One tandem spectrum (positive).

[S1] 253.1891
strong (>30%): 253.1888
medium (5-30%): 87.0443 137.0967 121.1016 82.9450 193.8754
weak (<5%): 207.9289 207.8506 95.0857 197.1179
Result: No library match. Formula: undetermined. It comes off at 3.7 min.

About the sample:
Mass spectrometer: Q Exactive
This injection: blank or medium control
Study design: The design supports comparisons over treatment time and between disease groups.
Project: Untargeted Metabolomics Samples UCSD
Repository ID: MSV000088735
